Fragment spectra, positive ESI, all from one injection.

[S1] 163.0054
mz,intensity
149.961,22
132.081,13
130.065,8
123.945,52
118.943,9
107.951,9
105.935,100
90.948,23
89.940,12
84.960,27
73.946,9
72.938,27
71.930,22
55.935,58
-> Reads as inorganic or metal-containing ion. The spectrum may be mixed. Retention 4.6 min. Energy setting: 40.

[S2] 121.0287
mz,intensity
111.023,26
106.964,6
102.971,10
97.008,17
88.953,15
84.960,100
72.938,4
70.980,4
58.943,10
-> The ion is C7H5O2+. May be an in-source fragment. Much of the strong signal is not assigned to this ion. The spectrum may be mixed. Retention 4.6 min. Energy setting: 40.

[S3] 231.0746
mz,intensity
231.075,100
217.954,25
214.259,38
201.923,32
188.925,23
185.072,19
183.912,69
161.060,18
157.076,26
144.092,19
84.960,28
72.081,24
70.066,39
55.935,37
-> Ion formula probably C10H12N2NaO3+. Another ion of the same compound would help confirm this. The spectrum may be mixed. Retention 4.7 min. Energy setting: 40.

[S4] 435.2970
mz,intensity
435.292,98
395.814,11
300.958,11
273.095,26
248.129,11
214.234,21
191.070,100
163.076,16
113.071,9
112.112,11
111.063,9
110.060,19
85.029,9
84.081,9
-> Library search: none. Ranked ion formulas (unconfirmed): C23H39N4O4+ (score 0.16, explains 54%). Small ions: 113.071 C5H9N2O+, 112.112 C7H14N+, 110.060 C6H8NO+, 85.029 C4H5O2+, 84.081 C5H10N+. The spectrum may be mixed. Retention 4.7 min. Energy setting: 40.

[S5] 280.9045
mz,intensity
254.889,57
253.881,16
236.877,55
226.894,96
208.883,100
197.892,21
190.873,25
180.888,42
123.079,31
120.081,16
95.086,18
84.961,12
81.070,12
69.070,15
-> Reads as inorganic or metal-containing ion. The spectrum may be mixed. Retention 4.7 min. Energy setting: 40.

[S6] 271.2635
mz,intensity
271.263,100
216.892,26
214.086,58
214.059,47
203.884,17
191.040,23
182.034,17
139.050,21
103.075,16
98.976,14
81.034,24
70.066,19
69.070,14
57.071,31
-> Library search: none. No formula scored well. Small ions: 103.075 C5H11O2+, 70.066 C4H8N+, 69.070 C5H9+, 57.071 C4H9+. The spectrum may be mixed. Retention 4.7 min. Energy setting: 40.

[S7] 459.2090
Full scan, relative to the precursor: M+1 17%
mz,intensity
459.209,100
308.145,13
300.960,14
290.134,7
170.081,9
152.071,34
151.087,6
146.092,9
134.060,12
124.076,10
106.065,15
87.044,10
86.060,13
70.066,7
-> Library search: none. No formula scored well. Small ions: 152.071 C8H10NO2+, 151.087 C8H11N2O+, 146.092 C5H12N3O2+, 106.065 C7H8N+, 87.044 C4H7O2+, 86.060 C4H8NO+, 70.066 C4H8N+. Retention 4.7 min. Energy setting: 40.

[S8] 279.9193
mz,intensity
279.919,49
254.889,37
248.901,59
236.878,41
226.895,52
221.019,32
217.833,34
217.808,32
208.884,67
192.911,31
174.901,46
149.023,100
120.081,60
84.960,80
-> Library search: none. No formula scored well. The spectrum may be mixed. Retention 4.7 min. Energy setting: 40.

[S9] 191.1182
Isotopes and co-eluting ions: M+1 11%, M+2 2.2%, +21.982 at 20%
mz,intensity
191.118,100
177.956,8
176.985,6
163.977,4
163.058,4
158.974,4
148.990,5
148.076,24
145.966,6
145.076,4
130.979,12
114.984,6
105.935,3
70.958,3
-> Reads as inorganic or metal-containing ion. Retention 4.7 min. Energy setting: 40.

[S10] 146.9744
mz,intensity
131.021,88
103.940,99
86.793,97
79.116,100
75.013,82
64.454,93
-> Reads as inorganic or metal-containing ion. This scan alone may not settle the call. The spectrum may be mixed. Retention 4.7 min. Energy setting: 40.

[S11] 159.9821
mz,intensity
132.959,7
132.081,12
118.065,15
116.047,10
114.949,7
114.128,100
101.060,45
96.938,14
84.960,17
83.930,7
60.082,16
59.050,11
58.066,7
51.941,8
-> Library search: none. No formula scored well. The spectrum may be mixed. Retention 4.7 min. Energy setting: 40.

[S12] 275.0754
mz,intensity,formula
257.151,7,
230.139,11,
215.976,45,
204.102,29,
173.960,7,
159.028,100,C5H4N4NaO+
147.044,17,
144.959,8,
128.071,6,C6H10NO2+
97.029,6,C5H5O2+
72.938,8,
72.081,14,C4H10N+
70.066,10,C4H8N+
55.935,7,
-> Ion formula probably C10H12N4NaO4+. Another ion of the same compound would help confirm this. The spectrum may be mixed. Retention 4.7 min. Energy setting: 40.

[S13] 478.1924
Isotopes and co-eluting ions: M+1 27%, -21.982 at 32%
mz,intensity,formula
478.192,80,C20H32NO12+ (precursor)
434.254,8,
332.134,100,C14H22NO8+
314.123,29,
300.972,14,
215.811,17,
215.785,47,
170.082,14,C8H12NO3+
152.071,75,C8H10NO2+
136.076,17,C8H10NO+
124.075,7,C7H10NO+
108.081,75,C7H10N+
85.029,32,C4H5O2+
71.050,14,C4H7O+
-> C20H32NO12+; most likely C20H31NO12 as [M+H]+. No structure assigned. Retention 4.7 min. Energy setting: 40.

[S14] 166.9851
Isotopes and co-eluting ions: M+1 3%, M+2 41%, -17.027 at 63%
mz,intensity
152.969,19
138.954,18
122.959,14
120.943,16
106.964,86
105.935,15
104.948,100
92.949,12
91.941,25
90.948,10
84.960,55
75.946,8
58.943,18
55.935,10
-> Reads as inorganic or metal-containing ion. Retention 4.7 min. Energy setting: 40.

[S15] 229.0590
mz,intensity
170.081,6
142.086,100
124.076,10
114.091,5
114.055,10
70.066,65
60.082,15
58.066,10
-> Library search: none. No formula scored well. Small ions: 114.055 C5H8NO2+, 70.066 C4H8N+, 60.082 C3H10N+, 58.066 C3H8N+. The spectrum may be mixed. Retention 4.7 min. Energy setting: 40.

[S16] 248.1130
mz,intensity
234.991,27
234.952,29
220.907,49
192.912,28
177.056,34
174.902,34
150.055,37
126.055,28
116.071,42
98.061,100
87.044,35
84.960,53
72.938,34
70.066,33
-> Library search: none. No formula scored well. Precursor loses C5H8O4 to 116.071. Small ions: 126.055 C6H8NO2+, 116.071 C5H10NO2+, 98.061 C5H8NO+, 87.044 C4H7O2+, 70.066 C4H8N+. The spectrum may be mixed. Retention 4.7 min. Energy setting: 40.

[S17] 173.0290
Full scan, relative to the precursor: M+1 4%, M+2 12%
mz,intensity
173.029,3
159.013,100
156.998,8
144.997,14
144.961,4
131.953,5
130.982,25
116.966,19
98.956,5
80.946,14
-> Reads as magnesium adduct ion (MgC4H6N4ONa+). Retention 4.7 min. Energy setting: 40.

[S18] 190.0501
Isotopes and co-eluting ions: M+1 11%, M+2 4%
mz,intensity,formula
190.050,64,C10H8NO3+ (precursor)
162.055,100,C9H8NO2+ loss of CO
144.138,7,
144.044,4,
130.979,5,
105.935,6,
102.948,3,
90.948,6,
72.938,3,
55.935,9,
-> The ion is C10H8NO3+. This scan alone may not settle the call. Retention 4.7 min. Energy setting: 40.
Candidates for C10H7NO3 [M+H]+, with the chance of each: Kynurenic acid, O=C(O)c1cc(=O)c2ccccc2[nH]1 23%; 8-hydroxy-2-quinolinecarboxylic acid, O=C(O)c1ccc2cccc(O)c2n1 7%; (4-oxo-1H-quinolin-2-yl) formate, O=COc1cc(=O)c2ccccc2[nH]1 3%; other 67%

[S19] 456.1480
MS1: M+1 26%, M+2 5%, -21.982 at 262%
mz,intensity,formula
456.148,100,C18H27NNaO11+ (precursor)
438.196,1,
347.096,4,C12H20NaO10+
331.101,1,C12H20NaO9+
305.083,2,
300.959,5,
294.094,1,C12H17NNaO6+
276.144,2,C12H22NO6+
259.079,1,C9H16NaO7+
258.133,2,C12H20NO5+
203.052,1,
185.043,1,C6H10NaO5+
169.048,1,C6H10NaO4+
84.081,1,C5H10N+
-> C18H27NNaO11+; most likely C18H27NO11 as [M+Na]+. No structure assigned. Retention 4.7 min. Energy setting: 40.

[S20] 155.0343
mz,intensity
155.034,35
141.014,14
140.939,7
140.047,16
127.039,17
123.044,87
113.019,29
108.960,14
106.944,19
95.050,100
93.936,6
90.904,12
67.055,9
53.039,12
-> C7H7O4+; most likely C7H6O4 as [M+H]+. No structure assigned. The spectrum may be mixed. Retention 4.7 min. Energy setting: 40.

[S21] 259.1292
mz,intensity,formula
259.130,80,C11H19N2O5+ (precursor)
245.229,45,
219.119,32,
196.098,22,C10H14NO3+ loss of CH5NO2
183.913,30,
130.086,66,C6H12NO2+
130.050,53,C5H8NO3+
127.050,58,C5H7N2O2+
91.058,21,
84.045,100,C4H6NO+
77.042,29,
74.024,78,C2H4NO2+
70.066,23,C4H8N+
59.032,26,
-> C11H19N2O5+; most likely C11H18N2O5 as [M+H]+. No structure assigned. Class: Carboxylic acids and derivatives. The spectrum may be mixed. Retention 4.7 min. Energy setting: 40.

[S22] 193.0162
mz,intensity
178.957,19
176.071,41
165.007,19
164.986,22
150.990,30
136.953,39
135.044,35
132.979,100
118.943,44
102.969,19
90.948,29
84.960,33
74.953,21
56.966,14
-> Reads as inorganic or metal-containing ion. The spectrum may be mixed. Retention 4.7 min. Energy setting: 40.

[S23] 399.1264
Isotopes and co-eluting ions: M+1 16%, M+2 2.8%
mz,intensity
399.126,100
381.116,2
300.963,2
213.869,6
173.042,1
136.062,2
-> Ion formula probably C16H24NaO10+. Retention 4.7 min. Energy setting: 40.

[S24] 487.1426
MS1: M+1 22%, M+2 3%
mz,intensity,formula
487.142,100,C19H28NaO13+ (precursor)
347.094,3,
331.101,1,C12H20NaO9+
325.090,1,C13H18NaO8+
300.978,1,
259.079,1,C9H16NaO7+
245.063,1,C8H14NaO7+
203.053,1,C6H12NaO6+
201.037,1,C6H10NaO6+
185.043,1,C6H10NaO5+
169.048,1,C6H10NaO4+
162.029,1,C7H7NaO3+•
145.050,1,C6H9O4+
85.029,1,C4H5O2+
-> C19H28NaO13+; most likely C19H28O13 as [M+Na]+. No structure assigned. Retention 4.7 min. Energy setting: 40.

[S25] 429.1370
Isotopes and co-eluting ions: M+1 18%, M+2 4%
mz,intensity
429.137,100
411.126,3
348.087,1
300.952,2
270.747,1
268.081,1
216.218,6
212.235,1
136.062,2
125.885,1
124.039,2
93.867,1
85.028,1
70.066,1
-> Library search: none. No formula scored well. Small ions: 136.062 C5H6N5+, 124.039 C6H6NO2+, 85.028 C4H5O2+, 70.066 C4H8N+. Retention 4.7 min. Energy setting: 40.

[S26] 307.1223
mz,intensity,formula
307.126,22,C14H19N4O2S+ (precursor)
300.951,8,
290.123,10,
272.114,6,
244.119,8,
234.991,10,
213.904,39,
175.023,46,
164.082,100,C8H10N3O+
144.048,48,C6H10NOS+
127.039,7,
122.072,82,C6H8N3+
97.029,7,C5H5O2+
84.045,8,C4H6NO+
-> Ion formula probably C14H19N4O2S+. The spectrum may be mixed. Retention 4.7 min. Energy setting: 40.
Candidates for C14H19N4O2S [M]+, with the chance of each: CC(=O)OCCc1sc[n+](Cc2cnc(C)nc2N)c1C 10%; CC(=O)Nc1ccc(C[n+]2csc(CCO)c2C)c(N)n1 4%; other 86%

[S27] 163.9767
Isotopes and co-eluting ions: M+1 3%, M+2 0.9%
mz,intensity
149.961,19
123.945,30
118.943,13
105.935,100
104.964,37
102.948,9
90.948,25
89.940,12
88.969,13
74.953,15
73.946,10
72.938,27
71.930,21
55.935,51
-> Reads as inorganic or metal-containing ion. Retention 4.7 min. Energy setting: 40.

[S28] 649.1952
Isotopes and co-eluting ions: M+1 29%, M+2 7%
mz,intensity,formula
649.194,100,C25H38NaO18+ (precursor)
509.146,5,
493.152,3,C18H30NaO14+
487.143,3,C19H28NaO13+
437.128,1,C15H26NaO13+
421.132,3,C15H26NaO12+
365.106,8,C12H22NaO11+
363.090,3,C12H20NaO11+
347.095,9,C12H20NaO10+
329.083,2,
319.099,2,
203.053,1,C6H12NaO6+
201.037,4,C6H10NaO6+
185.042,2,C6H10NaO5+
-> Tentatively COc1cc(OC2OC(COC3OC(COC4OC(CO)C(O)C(O)C4O)C(O)C(O)C3O)C(O)C(O)C2O)ccc1O or a related isomer (C25H38O18, [M+Na]+). Retention 4.7 min. Energy setting: 40.

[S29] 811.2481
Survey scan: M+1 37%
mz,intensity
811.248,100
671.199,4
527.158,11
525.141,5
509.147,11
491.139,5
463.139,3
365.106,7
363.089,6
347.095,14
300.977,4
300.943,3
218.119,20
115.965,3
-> Ion formula probably C31H48NaO23+. Another ion of the same compound would help confirm this. Retention 4.7 min. Energy setting: 40.

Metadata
Sample origin: Triticum aestivum
Acquired on: Thermo Q Exactive HF-X Orbitrap
Strain: Zhoumai 22
Material: grain
Extract: 80% methanol
Method: positive polarity, C18
Sample: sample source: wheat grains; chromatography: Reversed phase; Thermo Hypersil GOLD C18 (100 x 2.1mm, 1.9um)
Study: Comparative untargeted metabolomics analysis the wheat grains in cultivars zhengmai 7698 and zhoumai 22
